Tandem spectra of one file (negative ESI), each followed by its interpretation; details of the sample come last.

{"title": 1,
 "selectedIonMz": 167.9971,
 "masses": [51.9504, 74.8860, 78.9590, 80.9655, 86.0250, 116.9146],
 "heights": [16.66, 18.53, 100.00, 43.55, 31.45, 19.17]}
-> Best ion formula, uncertain: C3H6NO5S-. Much of the strong signal is not assigned to this ion. The spectrum may be mixed. Elutes at 5.7 min. CE 40.

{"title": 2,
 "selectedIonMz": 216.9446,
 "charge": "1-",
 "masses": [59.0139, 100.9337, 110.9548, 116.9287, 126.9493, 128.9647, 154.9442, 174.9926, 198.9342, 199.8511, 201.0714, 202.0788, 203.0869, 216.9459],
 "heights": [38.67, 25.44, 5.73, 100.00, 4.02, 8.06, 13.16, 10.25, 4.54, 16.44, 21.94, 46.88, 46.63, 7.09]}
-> Reads as inorganic or metal-containing ion. Confidence 0.80. The spectrum may be mixed. Elutes at 5.6 min. CE 40.

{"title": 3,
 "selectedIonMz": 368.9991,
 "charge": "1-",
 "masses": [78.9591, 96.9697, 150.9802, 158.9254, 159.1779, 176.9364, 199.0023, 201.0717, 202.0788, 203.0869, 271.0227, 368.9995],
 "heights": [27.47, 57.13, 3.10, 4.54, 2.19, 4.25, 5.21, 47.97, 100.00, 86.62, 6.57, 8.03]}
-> Best ion formula, uncertain: C7H15O13P2-. This ion alone may not settle the call. Much of the strong signal is not assigned to this ion. Elutes at 5.9 min. CE 40.

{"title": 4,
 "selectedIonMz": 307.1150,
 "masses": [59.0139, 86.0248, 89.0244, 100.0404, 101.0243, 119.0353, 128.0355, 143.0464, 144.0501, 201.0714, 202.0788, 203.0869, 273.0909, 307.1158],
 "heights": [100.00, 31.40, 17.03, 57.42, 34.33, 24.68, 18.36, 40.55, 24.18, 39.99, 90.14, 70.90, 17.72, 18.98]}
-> Best ion formula, uncertain: C11H19N2O8-. Confidence 0.51. Elutes at 5.4 min. CE 40.
Fragment ions: 59.0139 C2H3O2-; 86.0248 C3H4NO2-; 89.0244 C3H5O3-; 100.0404 C4H6NO2-; 101.0243 C4H5O3-; 119.0353 C4H7O4- (loss of C7H12N2O4); 128.0355 C5H6NO3- (loss of C6H13NO5); 143.0464 C5H7N2O3- (loss of C6H12O5); 307.1158 C11H19N2O8- (precursor)

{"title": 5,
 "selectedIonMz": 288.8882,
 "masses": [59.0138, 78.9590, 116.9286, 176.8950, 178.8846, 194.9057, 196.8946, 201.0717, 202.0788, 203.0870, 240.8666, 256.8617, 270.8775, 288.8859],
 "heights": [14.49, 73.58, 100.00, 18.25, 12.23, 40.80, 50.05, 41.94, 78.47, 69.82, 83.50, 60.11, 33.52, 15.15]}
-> Reads as inorganic or metal-containing ion. Confidence 0.80. Elutes at 5.4 min. CE 40.

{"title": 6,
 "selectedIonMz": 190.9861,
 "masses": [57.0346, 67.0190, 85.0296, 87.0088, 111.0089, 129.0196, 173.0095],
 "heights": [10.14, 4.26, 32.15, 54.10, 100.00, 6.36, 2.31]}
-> Small ions: 111.0089 C5H3O3-, 87.0088 C3H3O3-. Formula: undetermined. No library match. The spectrum may be mixed. Elutes at 6.0 min. CE 40.

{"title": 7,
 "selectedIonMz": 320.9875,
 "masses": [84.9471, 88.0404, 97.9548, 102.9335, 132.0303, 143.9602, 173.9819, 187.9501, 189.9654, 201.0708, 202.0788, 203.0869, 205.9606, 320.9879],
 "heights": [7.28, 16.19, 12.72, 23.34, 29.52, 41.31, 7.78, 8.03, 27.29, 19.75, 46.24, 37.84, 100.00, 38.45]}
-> Small ions: 88.0404 C3H6NO2-. Formula: undetermined. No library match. Elutes at 5.4 min. CE 40.

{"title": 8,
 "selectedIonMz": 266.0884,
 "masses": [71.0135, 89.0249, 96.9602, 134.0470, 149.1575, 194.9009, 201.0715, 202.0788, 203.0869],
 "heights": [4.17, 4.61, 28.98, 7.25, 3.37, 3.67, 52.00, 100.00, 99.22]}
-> Best ion formula, uncertain: C10H12N5O4-. Much of the strong signal is not assigned to this ion. Elutes at 5.6 min. CE 50.

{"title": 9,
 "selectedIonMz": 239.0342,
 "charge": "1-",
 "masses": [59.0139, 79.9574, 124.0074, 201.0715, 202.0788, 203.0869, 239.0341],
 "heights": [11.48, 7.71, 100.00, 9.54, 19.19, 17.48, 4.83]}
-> Tentative formulas, best first: C6H11N2O6S- (score 0.76, explains 56%). The first would be C6H12N2O6S as [M-H]-. If C6H11N2O6S-: fragments: 124.0074 C2H6NO3S-, 59.0139 C2H3O2-. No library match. Elutes at 5.5 min. CE 40.

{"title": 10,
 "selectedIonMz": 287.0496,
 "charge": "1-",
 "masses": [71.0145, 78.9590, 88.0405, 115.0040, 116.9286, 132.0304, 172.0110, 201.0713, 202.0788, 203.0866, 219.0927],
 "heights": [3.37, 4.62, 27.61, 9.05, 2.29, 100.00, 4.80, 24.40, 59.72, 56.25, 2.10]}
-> Small ions: 115.0040 C4H3O4-, 88.0405 C3H6NO2-. Formula: undetermined. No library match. Elutes at 5.4 min. CE 40.

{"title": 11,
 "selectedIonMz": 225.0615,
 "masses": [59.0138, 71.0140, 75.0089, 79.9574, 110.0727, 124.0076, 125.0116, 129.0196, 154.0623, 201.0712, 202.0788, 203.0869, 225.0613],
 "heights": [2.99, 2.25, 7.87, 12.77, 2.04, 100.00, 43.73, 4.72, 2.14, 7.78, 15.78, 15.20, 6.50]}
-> Best ion formula, uncertain: C7H13O8-. Much of the strong signal is not assigned to this ion. The spectrum may be mixed. Elutes at 5.4 min. CE 40.

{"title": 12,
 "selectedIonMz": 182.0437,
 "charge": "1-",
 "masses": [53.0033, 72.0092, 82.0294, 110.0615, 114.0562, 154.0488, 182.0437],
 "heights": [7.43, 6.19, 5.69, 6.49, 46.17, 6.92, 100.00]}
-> Precursor loses CO to 154.0488. Small ions: 114.0562 C5H8NO2-, 110.0615 C6H8NO-, 72.0092 C2H2NO2-. Formula: undetermined. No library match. Elutes at 5.5 min. CE 40.

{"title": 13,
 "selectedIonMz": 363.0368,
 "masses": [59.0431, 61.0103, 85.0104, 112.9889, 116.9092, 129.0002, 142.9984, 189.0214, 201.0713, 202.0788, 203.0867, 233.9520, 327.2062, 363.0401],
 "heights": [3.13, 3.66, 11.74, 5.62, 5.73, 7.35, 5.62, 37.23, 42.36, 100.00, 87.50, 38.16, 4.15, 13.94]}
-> Small ions: 142.9984 C5H3O5-. Tentative formulas, best first: C17H15O5S2- (score 0.45, explains 49%). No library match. Elutes at 5.4 min. CE 40.

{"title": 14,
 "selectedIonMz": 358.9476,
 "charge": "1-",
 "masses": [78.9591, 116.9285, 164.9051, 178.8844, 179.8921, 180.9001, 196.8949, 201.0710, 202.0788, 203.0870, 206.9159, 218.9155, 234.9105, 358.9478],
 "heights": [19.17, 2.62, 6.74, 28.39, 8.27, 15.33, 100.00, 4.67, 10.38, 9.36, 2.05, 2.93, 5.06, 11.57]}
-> Reads as inorganic or metal-containing ion. Confidence 0.80. Elutes at 5.8 min. CE 40.

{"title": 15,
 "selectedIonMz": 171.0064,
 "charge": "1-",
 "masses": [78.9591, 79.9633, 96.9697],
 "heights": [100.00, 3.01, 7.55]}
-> Ion formula C3H8O6P-; adduct and structure open. Possibly formed in the source. Confidence 1.00. Elutes at 5.6 min. CE 40.
Fragment ions: 78.9591 O3P- (loss of C3H8O3); 96.9697 H2O4P- (loss of C3H6O2)

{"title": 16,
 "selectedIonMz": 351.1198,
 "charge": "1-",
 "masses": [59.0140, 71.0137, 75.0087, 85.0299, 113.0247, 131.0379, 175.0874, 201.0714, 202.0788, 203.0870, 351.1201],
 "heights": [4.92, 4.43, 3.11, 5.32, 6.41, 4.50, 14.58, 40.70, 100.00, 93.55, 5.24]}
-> Precursor loses C6H8O6 to 175.0874. Small ions: 113.0247 C5H5O3-, 85.0299 C4H5O2-. Formula: undetermined. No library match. Elutes at 5.5 min. CE 40.

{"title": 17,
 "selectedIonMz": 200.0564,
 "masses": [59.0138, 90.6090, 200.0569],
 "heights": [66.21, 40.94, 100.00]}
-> Ion formula C8H10NO5-; adduct and structure open. A better scan would help confirm this. Confidence 0.94. Elutes at 6.1 min. CE 40.
Fragment ions: 59.0138 C2H3O2- (loss of C6H7NO3); 200.0569 C8H10NO5- (precursor)

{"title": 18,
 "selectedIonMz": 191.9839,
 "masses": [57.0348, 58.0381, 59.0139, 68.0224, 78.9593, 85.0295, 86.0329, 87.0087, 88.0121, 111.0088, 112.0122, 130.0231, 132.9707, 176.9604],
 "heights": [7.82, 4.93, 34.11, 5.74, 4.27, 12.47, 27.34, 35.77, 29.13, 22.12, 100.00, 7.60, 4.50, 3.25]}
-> Formula: undetermined. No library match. The spectrum may be mixed. Elutes at 5.8 min. CE 40.

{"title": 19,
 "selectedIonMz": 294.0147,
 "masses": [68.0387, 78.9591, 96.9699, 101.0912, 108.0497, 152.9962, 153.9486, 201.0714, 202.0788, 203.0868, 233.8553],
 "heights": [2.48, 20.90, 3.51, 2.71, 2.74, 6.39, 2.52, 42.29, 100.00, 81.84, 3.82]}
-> Best ion formula, uncertain: C6H14ClNO8P-. This ion alone may not settle the call. Much of the strong signal is not assigned to this ion. Elutes at 6.0 min. CE 40.

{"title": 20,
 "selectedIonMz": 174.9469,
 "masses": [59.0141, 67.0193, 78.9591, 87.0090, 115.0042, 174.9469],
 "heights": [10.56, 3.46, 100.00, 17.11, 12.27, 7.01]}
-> Formula: undetermined. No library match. The spectrum may be mixed. Elutes at 6.0 min. CE 40.

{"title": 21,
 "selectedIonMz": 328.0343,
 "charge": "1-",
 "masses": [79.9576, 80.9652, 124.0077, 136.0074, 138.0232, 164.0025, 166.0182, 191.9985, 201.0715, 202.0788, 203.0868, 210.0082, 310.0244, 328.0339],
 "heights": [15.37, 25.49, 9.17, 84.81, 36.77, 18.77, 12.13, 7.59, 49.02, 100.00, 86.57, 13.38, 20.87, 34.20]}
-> Ion formula C9H14NO10S-; adduct and structure open. This ion alone may not settle the call. Elutes at 5.7 min. CE 40.

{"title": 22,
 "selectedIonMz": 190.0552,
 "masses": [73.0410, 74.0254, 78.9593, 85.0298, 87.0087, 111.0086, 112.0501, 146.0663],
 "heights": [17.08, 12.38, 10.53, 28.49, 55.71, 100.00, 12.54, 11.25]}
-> [M-H]- of C6H10N2O5; a weak lead is Glycyl-dl-aspartic acid, NCC(=O)NC(CC(=O)O)C(=O)O or something close to it. Class: Carboxylic acids and derivatives. The selected precursor is its M+1 isotope peak. Confidence 0.65. Elutes at 6.0 min. CE 30.

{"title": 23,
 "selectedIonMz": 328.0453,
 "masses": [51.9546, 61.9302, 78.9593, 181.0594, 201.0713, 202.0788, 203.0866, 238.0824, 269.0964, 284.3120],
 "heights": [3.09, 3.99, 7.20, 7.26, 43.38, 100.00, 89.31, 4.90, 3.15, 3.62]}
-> Ion formula C10H11N5O6P-; adduct and structure open. This ion alone may not settle the call. Much of the strong signal is not assigned to this ion. The spectrum may be mixed. Elutes at 5.4 min. CE 50.

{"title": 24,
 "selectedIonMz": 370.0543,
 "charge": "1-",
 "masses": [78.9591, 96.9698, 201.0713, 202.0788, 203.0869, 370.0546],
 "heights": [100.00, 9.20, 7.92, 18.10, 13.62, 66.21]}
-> C11H17NO11P-; most likely C11H20NO12P as [M-H-H2O]-. No structure assigned. This ion alone may not settle the call. Confidence 0.88. Elutes at 5.8 min. CE 40.
Fragment ions: 78.9591 O3P-; 96.9698 H2O4P-; 370.0546 C11H17NO11P- (precursor)

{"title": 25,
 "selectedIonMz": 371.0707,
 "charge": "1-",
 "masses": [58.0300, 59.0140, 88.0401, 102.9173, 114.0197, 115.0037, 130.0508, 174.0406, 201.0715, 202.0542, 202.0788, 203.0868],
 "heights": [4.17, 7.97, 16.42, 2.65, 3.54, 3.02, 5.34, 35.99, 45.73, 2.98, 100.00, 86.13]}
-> Tentative formulas, best first: C18H15N2O5S- (score 0.84, explains 97%). The first would be C18H16N2O5S as [M-H]-. If C18H15N2O5S-: assigned ions: 174.0406 C6H8NO5-, 130.0508 C5H8NO3-, 88.0401 C3H6NO2-, 59.0140 C2H3O2-, 58.0300 C2H4NO-. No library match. Elutes at 5.5 min. CE 40.

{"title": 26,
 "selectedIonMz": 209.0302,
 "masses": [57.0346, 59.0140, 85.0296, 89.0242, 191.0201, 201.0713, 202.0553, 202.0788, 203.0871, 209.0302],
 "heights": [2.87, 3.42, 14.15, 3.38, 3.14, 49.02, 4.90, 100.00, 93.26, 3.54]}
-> Ion formula C6H9O8-; adduct and structure open. Much of the strong signal is not assigned to this ion. Elutes at 6.1 min. CE 40.

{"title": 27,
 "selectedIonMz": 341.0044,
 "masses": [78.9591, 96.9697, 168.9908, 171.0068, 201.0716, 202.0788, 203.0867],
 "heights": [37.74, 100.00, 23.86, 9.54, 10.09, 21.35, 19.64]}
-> C6H15O12P2-; most likely C6H16O12P2 as [M-H]-. No structure assigned. Confidence 0.85. Elutes at 5.6 min. CE 40.
Structure candidates for C6H16O12P2 [M-H]-, most likely first: 1,6-di-o-phosphono-mannitol, O=P(O)(O)OCC(O)C(O)C(O)C(O)COP(=O)(O)O (0.14); O=P(O)(O)OCC(O)C(O)C(O)C(O)C(O)P(=O)(O)O (in silico) (0.07); O=P(O)(O)OCC(O)C(O)C(O)(CO)COP(=O)(O)O (in silico) (0.03); none of these (0.76)
Fragment ions: 78.9591 O3P-; 96.9697 H2O4P-; 168.9908 C3H6O6P- (loss of C3H9O6P); 171.0068 C3H8O6P- (loss of C3H7O6P)

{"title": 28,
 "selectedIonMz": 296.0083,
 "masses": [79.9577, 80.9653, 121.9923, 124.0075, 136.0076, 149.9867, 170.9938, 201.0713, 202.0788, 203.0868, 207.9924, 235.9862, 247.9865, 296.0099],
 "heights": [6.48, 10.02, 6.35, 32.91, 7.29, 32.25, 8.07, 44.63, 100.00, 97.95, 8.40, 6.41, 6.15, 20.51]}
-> Formula: undetermined. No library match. Elutes at 5.4 min. CE 40.

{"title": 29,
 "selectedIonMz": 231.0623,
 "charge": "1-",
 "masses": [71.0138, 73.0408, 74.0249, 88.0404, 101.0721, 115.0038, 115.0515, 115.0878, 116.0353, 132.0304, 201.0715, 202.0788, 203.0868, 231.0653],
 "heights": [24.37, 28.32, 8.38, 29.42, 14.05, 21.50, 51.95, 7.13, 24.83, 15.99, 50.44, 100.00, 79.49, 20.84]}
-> Ion formula C8H11N2O6-; adduct and structure open. Elutes at 5.4 min. CE 40.

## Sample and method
Mass spectrometer: Thermo Orbitrap Exploris 120
Sample metadata: run type: pooled QC; material: Colon; chromatography: HILIC; Premier ZHILIC column (2.1 × 100 mm, 1.7 μm)
Title: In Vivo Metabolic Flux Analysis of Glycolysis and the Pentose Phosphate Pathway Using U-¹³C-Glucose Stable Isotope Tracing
